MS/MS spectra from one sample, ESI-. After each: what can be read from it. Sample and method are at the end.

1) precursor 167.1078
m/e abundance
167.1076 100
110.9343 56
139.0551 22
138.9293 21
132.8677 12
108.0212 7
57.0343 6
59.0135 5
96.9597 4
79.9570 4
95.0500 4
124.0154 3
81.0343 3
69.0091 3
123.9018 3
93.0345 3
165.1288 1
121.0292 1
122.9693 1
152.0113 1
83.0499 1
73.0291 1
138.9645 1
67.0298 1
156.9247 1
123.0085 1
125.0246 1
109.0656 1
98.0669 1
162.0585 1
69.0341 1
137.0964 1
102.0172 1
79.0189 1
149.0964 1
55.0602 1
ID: Ion C10H15O2-, likely [M-H]- of C10H16O2; structure open. Collision energy 40.

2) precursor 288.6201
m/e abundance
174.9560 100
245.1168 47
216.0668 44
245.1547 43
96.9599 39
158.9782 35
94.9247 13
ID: Reads as inorganic or metal-containing ion. This scan alone may not settle the call. Collision energy 20.

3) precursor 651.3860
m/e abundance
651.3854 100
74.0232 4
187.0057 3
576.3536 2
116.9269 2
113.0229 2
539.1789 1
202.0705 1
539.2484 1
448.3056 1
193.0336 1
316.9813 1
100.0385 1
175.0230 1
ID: Neutral losses: C2H5NO2 to 576.3536, C8H13NO5 to 448.3056. Collision energy 30.

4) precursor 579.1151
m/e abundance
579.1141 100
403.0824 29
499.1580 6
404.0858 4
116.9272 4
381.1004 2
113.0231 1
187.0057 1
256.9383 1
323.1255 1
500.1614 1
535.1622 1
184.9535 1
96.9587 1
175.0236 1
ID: Neutral losses: SO3 to 499.1580, C6H8O6 to 403.0824. Collision energy 25.

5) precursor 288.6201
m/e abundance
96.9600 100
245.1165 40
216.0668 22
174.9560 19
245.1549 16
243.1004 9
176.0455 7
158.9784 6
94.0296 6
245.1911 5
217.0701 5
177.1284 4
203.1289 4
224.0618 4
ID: Reads as inorganic or metal-containing ion. This scan alone may not settle the call. Collision energy 25.

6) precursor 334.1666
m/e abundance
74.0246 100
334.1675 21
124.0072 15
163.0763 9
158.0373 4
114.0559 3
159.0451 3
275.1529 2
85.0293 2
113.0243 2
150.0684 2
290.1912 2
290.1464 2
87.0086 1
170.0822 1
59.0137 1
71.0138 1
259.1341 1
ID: [M-H]- of C18H25NO5; best candidate, uncertain: alpha-CEHC glycine, Cc1c(C)c2c(c(C)c1O)CCC(C)(CCC(=O)NCC(=O)O)O2. Likely class: Carboxylic acids and derivatives. Collision energy 30.
Structure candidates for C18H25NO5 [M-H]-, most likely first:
alpha-CEHC glycine, Cc1c(C)c2c(c(C)c1O)CCC(C)(CCC(=O)NCC(=O)O)O2 0.57
something else 0.43
Assigned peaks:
74.0246 = C2H4NO2-
163.0763 = C10H11O2-
334.1675 = precursor

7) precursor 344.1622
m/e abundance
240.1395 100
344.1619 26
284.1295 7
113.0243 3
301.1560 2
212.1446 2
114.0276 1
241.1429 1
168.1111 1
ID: Tentative composition C18H22N3O4-. Collision energy 20.
Structure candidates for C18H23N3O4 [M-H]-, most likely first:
CCc1cccc2c3c([nH]c12)C(CC)(CC(=O)O)OCC3NC(N)=O 0.36
CCc1cccc2c3c([nH]c12)C(C(CC)C(=O)O)OCC3NC(N)=O 0.19
CCOC(=O)CC1OCC(NC(N)=O)c2c1[nH]c1c(CC)cccc21 0.04
something else 0.41
Assigned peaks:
240.1395 = C16H18NO-
284.1295 = C17H18NO3-
344.1619 = precursor

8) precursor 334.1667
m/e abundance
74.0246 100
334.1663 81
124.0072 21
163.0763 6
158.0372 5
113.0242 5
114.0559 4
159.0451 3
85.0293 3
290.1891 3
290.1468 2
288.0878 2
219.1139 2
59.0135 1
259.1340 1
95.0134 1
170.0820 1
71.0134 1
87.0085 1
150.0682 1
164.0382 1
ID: [M-H]- of C18H25NO5; best candidate, uncertain: alpha-CEHC glycine, Cc1c(C)c2c(c(C)c1O)CCC(C)(CCC(=O)NCC(=O)O)O2. Likely class: Carboxylic acids and derivatives. Collision energy 25.
Structure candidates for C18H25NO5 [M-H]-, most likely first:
alpha-CEHC glycine, Cc1c(C)c2c(c(C)c1O)CCC(C)(CCC(=O)NCC(=O)O)O2 0.57
something else 0.43
Assigned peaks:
74.0246 = C2H4NO2-
113.0242 = C5H5O3-
114.0559 = C5H8NO2-
163.0763 = C10H11O2-
334.1663 = precursor

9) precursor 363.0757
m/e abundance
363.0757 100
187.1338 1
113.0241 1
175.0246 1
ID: Ion C14H19O9S-, likely [M-H]- of C14H20O9S; structure open. This scan alone may not settle the call. Collision energy 10.
Assigned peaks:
113.0241 = C5H5O3-
175.0246 = C6H7O6-
363.0757 = precursor

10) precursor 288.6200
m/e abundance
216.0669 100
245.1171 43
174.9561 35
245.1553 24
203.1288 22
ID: Reads as inorganic or metal-containing ion. This scan alone may not settle the call. Collision energy 15.

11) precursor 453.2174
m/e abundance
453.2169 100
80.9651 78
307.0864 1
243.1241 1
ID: Tentative composition C20H37O9S-. Collision energy 25.
Assigned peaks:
80.9651 = HO3S-
453.2169 = precursor

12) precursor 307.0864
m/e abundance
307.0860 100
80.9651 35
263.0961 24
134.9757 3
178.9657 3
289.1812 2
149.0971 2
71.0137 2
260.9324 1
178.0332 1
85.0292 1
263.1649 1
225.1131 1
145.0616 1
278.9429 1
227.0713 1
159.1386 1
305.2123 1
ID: Neutral losses: CO2 to 263.0961. Tentative formulas, best first: C12H19O7S- (score 0.74, explains 72%); C13H15N4O3S- (score 0.10, explains 66%). Top candidate: [M-H]- of C12H20O7S. If C12H19O7S-: peaks explained: 263.0961 C11H19O5S-, 178.9657 C4H3O6S-, 149.0971 C10H13O-, 134.9757 C3H3O4S-, 80.9651 HO3S-, 71.0137 C3H3O2-. Collision energy 15.

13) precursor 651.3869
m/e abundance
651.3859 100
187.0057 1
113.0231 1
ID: Ion formula C34H55N2O10-; adduct and structure open. This scan alone may not settle the call. Collision energy 20.

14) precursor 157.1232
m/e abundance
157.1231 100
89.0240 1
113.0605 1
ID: Tentative composition C9H17O2-. This scan alone may not settle the call. Collision energy 25.

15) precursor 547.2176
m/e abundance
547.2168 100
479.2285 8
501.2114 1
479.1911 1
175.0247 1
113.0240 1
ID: Neutral losses: CH2O2 to 501.2114. Small ions: 113.0240 C5H5O3-. Tentative formulas, best first: C28H35O11- (score 0.44, explains 100%); C21H40O14P- (score 0.34, explains 100%). Collision energy 10.

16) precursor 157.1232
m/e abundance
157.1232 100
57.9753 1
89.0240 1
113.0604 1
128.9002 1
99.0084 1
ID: Tentative composition C9H17O2-. Collision energy 30.

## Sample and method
Species named by the depositors: Homo sapiens
Title: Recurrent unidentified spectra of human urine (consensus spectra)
